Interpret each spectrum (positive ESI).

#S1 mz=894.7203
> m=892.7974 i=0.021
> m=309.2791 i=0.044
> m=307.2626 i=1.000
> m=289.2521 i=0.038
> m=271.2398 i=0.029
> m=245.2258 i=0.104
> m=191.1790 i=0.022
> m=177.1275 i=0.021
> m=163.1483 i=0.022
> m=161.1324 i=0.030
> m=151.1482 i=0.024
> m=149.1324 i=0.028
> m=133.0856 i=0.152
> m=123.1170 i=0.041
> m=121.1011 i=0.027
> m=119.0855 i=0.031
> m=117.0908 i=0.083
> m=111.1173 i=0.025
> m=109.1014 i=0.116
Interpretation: Fragments with one fitting formula: 117.0908 C6H13O2+, 109.1014 C8H13+. Formula: undetermined. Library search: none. Retention time: 8.3 min.

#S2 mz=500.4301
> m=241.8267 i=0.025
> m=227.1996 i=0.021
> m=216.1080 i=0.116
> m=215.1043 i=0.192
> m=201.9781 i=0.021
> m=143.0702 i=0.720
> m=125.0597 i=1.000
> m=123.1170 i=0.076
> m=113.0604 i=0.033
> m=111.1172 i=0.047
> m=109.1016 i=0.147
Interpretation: Fragments with one fitting formula: 143.0702 C7H11O3+, 125.0597 C7H9O2+, 123.1170 C9H15+, 109.1016 C8H13+. Formula: undetermined. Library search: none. Retention time: 8.3 min.

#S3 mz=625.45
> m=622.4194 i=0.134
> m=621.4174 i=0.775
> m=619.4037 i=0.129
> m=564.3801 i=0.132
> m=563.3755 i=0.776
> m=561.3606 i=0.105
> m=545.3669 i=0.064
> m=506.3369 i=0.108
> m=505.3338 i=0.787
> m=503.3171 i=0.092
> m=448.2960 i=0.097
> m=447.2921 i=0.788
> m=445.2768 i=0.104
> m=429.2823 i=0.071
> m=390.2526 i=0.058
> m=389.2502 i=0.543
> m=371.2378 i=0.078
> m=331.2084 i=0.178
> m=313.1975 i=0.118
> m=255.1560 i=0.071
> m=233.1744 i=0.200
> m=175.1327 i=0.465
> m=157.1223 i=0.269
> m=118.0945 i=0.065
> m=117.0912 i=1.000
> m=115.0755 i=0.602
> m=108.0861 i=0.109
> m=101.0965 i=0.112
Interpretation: Fragments with one fitting formula: 157.1223 C9H17O2+, 117.0912 C6H13O2+, 115.0755 C6H11O2+, 101.0965 C6H13O+. Formula: undetermined. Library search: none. Retention time: 8.4 min.

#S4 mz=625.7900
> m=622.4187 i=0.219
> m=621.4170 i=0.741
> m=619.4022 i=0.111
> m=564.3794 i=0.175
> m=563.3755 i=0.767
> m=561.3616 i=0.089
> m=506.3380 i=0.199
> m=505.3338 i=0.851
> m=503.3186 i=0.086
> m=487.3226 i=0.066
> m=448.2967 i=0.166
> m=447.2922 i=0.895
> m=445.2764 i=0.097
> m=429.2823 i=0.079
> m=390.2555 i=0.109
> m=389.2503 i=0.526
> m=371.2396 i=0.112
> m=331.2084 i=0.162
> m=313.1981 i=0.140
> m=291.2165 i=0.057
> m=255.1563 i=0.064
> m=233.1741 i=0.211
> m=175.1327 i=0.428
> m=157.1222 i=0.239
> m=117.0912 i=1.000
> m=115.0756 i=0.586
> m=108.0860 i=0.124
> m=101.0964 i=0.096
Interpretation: Fragments with one fitting formula: 157.1222 C9H17O2+, 117.0912 C6H13O2+, 115.0756 C6H11O2+, 101.0964 C6H13O+. Formula: undetermined. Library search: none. Retention time: 8.4 min.

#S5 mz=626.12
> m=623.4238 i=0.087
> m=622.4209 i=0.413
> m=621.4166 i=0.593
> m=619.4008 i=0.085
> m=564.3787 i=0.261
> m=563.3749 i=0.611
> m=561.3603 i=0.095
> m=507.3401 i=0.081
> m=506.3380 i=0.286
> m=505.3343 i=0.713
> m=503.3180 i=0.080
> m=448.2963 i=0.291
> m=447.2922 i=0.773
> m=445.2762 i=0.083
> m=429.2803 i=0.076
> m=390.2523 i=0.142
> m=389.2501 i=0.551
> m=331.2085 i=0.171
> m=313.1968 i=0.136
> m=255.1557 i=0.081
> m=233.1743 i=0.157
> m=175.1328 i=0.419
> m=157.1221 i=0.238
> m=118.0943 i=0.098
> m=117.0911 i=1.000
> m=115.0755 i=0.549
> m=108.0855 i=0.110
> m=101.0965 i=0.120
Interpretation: Fragments with one fitting formula: 157.1221 C9H17O2+, 117.0911 C6H13O2+, 115.0755 C6H11O2+, 101.0965 C6H13O+. Formula: undetermined. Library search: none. Retention time: 8.4 min.

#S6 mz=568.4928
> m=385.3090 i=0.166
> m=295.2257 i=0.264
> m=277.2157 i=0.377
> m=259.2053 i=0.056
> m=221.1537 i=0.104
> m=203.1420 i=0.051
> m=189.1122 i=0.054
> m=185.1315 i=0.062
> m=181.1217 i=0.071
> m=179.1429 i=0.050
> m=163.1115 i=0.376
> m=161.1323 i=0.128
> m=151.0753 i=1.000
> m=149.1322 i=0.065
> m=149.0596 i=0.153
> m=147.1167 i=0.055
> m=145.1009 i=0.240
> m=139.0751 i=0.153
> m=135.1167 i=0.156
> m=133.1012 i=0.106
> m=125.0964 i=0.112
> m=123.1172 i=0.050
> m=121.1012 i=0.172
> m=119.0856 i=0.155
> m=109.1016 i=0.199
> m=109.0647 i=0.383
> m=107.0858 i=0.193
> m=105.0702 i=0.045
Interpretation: Fragments with one fitting formula: 163.1115 C11H15O+, 161.1323 C12H17+, 149.1322 C11H17+, 147.1167 C11H15+, 145.1009 C11H13+, 135.1167 C10H15+, 133.1012 C10H13+, 125.0964 C8H13O+, 121.1012 C9H13+, 119.0856 C9H11+, 109.1016 C8H13+, 109.0647 C7H9O+, 107.0858 C8H11+. Formula: undetermined. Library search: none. Retention time: 8.4 min.

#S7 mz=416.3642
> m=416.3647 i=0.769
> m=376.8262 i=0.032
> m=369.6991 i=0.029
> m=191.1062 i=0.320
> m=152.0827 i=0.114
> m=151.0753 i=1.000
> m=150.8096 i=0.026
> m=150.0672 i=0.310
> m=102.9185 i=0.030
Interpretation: Formula: undetermined. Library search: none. Retention time: 8.5 min.

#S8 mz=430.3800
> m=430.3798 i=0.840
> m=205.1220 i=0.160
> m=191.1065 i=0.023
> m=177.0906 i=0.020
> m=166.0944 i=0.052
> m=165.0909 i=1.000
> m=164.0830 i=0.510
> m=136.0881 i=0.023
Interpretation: Formula: undetermined. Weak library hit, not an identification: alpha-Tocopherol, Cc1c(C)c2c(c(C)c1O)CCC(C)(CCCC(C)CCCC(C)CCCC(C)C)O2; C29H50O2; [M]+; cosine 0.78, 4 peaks. Retention time: 8.6 min.

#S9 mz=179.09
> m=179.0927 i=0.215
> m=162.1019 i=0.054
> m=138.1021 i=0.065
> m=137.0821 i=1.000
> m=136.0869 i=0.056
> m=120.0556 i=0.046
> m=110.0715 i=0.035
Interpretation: Fragments with one fitting formula: 137.0821 C6H9N4+. Formula: undetermined. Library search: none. Retention time: 8.6 min.

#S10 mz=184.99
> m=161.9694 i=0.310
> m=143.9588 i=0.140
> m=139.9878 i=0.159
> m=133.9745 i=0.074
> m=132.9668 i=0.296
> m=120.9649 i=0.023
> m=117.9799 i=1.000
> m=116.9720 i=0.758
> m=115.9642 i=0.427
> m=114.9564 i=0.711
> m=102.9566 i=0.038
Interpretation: Reads as inorganic or metal-containing ion. Retention time: 8.7 min.

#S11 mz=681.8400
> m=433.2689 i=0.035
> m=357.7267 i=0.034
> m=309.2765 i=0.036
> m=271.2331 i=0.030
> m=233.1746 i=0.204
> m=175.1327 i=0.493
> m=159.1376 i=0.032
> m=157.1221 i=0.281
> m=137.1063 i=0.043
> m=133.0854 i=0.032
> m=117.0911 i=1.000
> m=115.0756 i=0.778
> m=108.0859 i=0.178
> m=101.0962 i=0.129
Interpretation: Fragments with one fitting formula: 157.1221 C9H17O2+, 117.0911 C6H13O2+, 115.0756 C6H11O2+, 101.0962 C6H13O+. Formula: undetermined. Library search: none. Retention time: 8.8 min.

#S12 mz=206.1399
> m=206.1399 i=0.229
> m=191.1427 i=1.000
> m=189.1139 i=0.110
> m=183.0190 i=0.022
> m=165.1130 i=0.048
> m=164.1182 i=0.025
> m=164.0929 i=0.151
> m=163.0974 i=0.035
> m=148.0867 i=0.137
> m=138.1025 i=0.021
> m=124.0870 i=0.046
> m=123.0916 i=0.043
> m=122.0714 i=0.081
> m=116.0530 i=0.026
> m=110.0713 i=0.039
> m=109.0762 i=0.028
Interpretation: Fragments with one fitting formula: 164.0929 C7H10N5+, 148.0867 C8H10N3+, 122.0714 C6H8N3+. Formula: undetermined. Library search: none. Retention time: 8.8 min.

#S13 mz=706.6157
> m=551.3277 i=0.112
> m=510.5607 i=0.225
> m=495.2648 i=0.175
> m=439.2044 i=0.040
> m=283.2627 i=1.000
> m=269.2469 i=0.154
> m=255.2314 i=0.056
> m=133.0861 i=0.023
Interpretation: Formula: undetermined. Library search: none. Retention time: 8.9 min.

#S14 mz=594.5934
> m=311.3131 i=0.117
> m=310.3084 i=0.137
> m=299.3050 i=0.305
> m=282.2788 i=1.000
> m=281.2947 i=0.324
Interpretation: Formula: undetermined. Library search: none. Retention time: 9.2 min.

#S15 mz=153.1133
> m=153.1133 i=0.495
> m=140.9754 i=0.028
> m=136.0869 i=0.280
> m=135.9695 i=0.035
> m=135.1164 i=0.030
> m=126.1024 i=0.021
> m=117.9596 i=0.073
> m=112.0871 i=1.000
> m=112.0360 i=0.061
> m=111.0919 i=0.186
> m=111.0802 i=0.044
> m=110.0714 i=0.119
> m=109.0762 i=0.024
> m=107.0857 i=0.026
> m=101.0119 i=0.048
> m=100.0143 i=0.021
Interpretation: Fragments with one fitting formula: 136.0869 C7H10N3+, 111.0919 C6H11N2+. Formula: undetermined. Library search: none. Retention time: 9.3 min.

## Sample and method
Organisms in the study include: Homo sapiens, Felis catus
Instrument: qExactive
Preparation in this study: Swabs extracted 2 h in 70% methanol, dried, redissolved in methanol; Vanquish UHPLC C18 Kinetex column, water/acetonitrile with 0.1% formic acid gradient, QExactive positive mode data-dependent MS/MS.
Extract: 70% methanol swab extract
Method: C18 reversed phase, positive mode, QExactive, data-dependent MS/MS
Study: Fermentation Festival Samples GNPS
MassIVE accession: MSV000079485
